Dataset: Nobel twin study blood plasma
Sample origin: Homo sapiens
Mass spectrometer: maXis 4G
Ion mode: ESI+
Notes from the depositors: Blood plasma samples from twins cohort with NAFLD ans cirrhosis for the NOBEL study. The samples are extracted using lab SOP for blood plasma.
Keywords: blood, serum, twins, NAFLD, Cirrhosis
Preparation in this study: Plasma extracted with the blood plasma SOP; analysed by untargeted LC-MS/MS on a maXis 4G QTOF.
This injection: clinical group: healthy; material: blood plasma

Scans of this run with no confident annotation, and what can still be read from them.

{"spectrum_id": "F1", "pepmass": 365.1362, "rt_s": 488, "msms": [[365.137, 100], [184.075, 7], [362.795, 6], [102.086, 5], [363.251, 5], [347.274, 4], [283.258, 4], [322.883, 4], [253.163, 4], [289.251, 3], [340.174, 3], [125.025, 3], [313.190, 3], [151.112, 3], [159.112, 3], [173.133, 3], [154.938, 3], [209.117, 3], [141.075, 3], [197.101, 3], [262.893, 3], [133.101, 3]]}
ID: By mass alone: 159.112 C7H15N2O2+.

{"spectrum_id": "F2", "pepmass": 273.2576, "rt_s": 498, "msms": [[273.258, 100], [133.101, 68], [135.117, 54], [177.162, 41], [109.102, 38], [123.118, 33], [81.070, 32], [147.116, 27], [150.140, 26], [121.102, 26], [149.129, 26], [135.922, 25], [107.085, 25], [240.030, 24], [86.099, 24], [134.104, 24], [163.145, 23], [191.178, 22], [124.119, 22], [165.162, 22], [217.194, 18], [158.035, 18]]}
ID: Tentative composition C20H33+.

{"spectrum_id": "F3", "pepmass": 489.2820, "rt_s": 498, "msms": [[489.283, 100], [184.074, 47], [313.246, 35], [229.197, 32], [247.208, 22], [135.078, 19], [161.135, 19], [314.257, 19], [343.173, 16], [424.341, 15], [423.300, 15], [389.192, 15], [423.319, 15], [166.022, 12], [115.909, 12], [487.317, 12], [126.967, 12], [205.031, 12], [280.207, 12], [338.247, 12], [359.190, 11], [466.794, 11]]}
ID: No annotation.

{"spectrum_id": "F4", "pepmass": 534.3909, "rt_s": 511, "msms": [[184.074, 100, "C5H15NO4P+"], [534.390, 61, "precursor"], [104.107, 47, "C5H14NO+"], [524.373, 25], [86.096, 19, "C5H12N+"], [341.306, 15], [124.998, 14], [487.281, 11], [185.076, 9], [146.979, 7], [173.081, 5], [105.111, 5], [121.101, 4, "C9H13+"], [518.352, 4], [531.374, 4], [532.334, 3], [166.061, 3], [370.242, 3], [244.072, 3], [403.308, 2], [420.360, 2], [435.314, 2]]}
ID: Ion C28H57NO6P+, likely [M+H]+ of C28H56NO6P; structure open. Class: Glycerophospholipids.

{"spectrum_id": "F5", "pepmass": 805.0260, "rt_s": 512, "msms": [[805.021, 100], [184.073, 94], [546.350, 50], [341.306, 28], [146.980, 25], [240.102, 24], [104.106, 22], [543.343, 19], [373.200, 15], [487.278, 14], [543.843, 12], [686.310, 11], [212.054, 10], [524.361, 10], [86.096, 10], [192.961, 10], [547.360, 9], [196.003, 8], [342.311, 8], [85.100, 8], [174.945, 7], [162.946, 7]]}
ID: By mass alone: 104.106 C5H14NO+, 86.096 C5H12N+. Often a marker: 104.106 (choline); isomers are possible.

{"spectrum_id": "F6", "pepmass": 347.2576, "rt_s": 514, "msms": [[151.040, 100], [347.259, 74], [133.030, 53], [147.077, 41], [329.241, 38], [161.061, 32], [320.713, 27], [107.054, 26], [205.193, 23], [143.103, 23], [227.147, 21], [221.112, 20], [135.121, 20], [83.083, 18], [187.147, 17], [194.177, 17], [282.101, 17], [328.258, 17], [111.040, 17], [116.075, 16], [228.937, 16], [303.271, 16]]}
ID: Not annotated.

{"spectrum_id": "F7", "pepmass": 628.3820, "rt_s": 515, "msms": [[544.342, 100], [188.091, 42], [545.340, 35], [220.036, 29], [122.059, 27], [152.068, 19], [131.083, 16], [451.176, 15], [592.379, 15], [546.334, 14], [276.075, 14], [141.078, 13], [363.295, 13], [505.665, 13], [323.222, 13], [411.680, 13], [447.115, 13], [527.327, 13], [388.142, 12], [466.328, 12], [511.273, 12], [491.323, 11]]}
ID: Mass differences fit C6H10O5 to 466.328. By mass alone: 122.059 C7H8NO+.

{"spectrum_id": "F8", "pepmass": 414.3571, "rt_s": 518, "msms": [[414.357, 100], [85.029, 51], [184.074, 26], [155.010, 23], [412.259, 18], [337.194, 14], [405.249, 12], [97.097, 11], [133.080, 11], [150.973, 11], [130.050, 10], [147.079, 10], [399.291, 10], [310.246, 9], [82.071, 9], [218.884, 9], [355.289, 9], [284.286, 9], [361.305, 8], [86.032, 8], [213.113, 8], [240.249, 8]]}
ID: By mass alone: 147.079 C10H11O+, 130.050 C5H8NO3+.

{"spectrum_id": "F9", "pepmass": 411.3203, "rt_s": 518, "msms": [[130.049, 100, "C5H8NO3+"], [155.010, 27], [411.323, 24, "precursor"], [147.076, 23, "C5H11N2O3+"], [85.028, 22, "C4H5O2+"], [393.245, 19], [313.279, 19], [129.065, 15, "C5H9N2O2+"], [84.046, 14], [83.085, 12, "C6H11+"], [173.023, 11], [314.266, 9], [333.274, 9, "C17H37N2O4+ (C6H6 lost)"], [221.152, 9, "C14H21O2+"], [283.148, 9], [355.270, 9], [113.076, 8], [335.256, 7, "C21H35O3+ (C2H8N2O lost)"], [265.234, 7], [239.238, 7], [169.987, 7], [135.115, 7]]}
ID: Ion C23H43N2O4+, likely [M+H]+ of C23H42N2O4; structure open. Class: Carboxylic acids and derivatives.

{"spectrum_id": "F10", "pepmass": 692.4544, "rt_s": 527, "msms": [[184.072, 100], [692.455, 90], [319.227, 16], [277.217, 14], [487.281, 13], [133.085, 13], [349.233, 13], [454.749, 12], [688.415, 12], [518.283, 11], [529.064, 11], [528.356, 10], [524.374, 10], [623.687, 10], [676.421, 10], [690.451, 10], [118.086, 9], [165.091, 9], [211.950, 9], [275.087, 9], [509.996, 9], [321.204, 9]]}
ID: By mass alone: 133.085 C6H13O3+, 118.086 C5H12NO2+.

{"spectrum_id": "F11", "pepmass": 461.3626, "rt_s": 527, "msms": [[165.091, 100, "C10H13O2+"], [166.094, 12], [184.074, 10], [137.095, 7, "C9H13O+"], [459.302, 5], [429.335, 5, "C28H45O3+ (CH4O lost)"], [459.246, 5], [119.088, 5], [109.101, 4, "C8H13+"], [445.327, 4], [149.095, 4], [443.360, 4], [373.267, 3], [383.237, 3], [461.359, 3, "precursor"], [112.990, 3], [115.039, 3], [207.139, 3], [223.069, 3], [131.085, 3], [120.963, 3], [199.129, 3]]}
ID: Tentative composition C29H49O4+. Class: Prenol lipids.
Possible structures for C29H48O4 [M+H]+ (probability): 13'-carboxy-alpha-tocopherol, Cc1c(C)c2c(c(C)c1O)CCC(C)(CCCC(C)CCCC(C)CCCC(C)C(=O)O)O2 43%; other 57%

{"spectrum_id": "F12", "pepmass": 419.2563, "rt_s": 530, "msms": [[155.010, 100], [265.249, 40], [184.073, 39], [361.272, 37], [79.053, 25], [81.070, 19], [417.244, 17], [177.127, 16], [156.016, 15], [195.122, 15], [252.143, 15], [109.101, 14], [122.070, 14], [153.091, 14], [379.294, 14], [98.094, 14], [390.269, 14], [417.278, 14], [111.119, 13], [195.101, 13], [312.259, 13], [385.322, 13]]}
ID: By mass alone: 122.070 C6H8N3+, 109.101 C8H13+, 81.070 C6H9+.

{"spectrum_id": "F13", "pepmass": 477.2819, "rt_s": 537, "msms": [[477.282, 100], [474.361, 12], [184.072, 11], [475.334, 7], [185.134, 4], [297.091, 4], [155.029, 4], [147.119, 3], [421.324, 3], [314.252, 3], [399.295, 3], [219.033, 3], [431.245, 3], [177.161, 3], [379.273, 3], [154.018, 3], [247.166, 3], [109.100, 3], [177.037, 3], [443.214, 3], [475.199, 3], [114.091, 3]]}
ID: By mass alone: 114.091 C6H12NO+.

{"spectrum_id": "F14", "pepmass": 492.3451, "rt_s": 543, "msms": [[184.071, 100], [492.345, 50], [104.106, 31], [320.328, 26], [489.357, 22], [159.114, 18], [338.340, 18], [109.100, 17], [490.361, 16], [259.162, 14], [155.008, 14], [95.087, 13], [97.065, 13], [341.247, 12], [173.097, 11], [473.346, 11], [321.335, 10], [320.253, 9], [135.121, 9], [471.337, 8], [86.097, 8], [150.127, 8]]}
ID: Tentative composition C25H51NO6P+. A better scan would help confirm this.

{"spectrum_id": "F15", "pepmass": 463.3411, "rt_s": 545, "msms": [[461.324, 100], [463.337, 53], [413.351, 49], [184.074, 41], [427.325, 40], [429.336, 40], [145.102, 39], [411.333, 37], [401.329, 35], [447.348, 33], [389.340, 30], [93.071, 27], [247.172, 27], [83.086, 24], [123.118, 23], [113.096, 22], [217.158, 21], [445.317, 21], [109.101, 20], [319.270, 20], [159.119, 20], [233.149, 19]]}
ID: Mass differences fit C2H2O3 to 389.340. By mass alone: 109.101 C8H13+.

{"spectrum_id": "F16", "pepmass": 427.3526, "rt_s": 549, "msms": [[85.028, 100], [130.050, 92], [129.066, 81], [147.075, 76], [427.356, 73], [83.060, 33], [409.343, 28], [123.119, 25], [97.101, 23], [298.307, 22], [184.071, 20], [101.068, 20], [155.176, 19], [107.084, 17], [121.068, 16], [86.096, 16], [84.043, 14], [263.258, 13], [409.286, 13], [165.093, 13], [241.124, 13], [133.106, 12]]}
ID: By mass alone: 97.101 C7H13+, 85.028 C4H5O2+, 83.060 C4H7N2+.

{"spectrum_id": "F17", "pepmass": 672.4219, "rt_s": 556, "msms": [[184.072, 100], [672.419, 55, "precursor"], [489.356, 25, "C30H49O5+"], [146.981, 14, "C2H5NaO4P+"], [86.097, 8, "C5H12N+"], [123.115, 7], [670.393, 6], [123.043, 6, "C7H7O2+"], [647.454, 5], [347.220, 5, "C21H31O4+"], [489.412, 5], [490.365, 5], [147.050, 5], [320.174, 5], [381.244, 5], [361.178, 5], [271.160, 5], [460.239, 4], [104.109, 4], [233.169, 4], [619.450, 4], [224.100, 4]]}
ID: Tentative composition C33H64NNaO9P+. A better scan would help confirm this.

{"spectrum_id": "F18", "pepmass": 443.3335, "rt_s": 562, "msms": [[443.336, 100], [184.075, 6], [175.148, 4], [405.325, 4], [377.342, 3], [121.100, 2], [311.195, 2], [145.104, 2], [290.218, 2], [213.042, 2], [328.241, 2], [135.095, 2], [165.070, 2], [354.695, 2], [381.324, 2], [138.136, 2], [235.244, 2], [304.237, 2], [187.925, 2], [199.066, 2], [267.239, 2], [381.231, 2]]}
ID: By mass alone: 121.100 C9H13+.

{"spectrum_id": "F19", "pepmass": 552.4015, "rt_s": 567, "msms": [[184.073, 100, "C5H15NO4P+"], [552.406, 25, "precursor"], [124.997, 14], [185.082, 7], [237.167, 6], [86.095, 6], [441.287, 6], [91.053, 5, "C7H7+"], [371.095, 5], [277.217, 5], [189.166, 4], [163.147, 4, "C12H19+"], [331.216, 4], [409.298, 4], [79.055, 4], [299.266, 4], [515.384, 4], [157.097, 4], [522.190, 4], [439.775, 3], [259.169, 3], [434.005, 3]]}
ID: Ion C28H59NO7P+, likely [M+H]+ of C28H58NO7P; structure open. Class: Glycerophospholipids.

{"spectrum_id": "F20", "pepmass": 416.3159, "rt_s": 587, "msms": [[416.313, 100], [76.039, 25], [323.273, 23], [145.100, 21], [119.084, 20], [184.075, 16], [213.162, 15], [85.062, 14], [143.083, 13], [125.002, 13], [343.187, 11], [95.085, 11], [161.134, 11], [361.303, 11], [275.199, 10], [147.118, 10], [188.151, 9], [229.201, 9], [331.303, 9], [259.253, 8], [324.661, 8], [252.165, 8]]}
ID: By mass alone: 95.085 C7H11+, 76.039 C2H6NO2+.

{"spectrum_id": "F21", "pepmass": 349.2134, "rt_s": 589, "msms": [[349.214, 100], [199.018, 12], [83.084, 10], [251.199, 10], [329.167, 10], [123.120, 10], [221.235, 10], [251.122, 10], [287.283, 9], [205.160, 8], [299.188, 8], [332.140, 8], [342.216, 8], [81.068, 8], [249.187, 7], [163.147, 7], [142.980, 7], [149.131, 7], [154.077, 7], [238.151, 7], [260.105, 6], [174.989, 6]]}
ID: Tentative composition C22H30NaO2+. Another ion of the same compound would help confirm this.

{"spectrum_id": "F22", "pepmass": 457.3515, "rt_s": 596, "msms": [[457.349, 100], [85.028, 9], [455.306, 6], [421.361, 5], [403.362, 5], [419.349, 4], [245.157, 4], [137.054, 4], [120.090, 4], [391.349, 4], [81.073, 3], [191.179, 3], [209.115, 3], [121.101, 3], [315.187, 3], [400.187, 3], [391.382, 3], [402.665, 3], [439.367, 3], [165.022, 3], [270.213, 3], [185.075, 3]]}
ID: Tentative composition C26H49O6+.
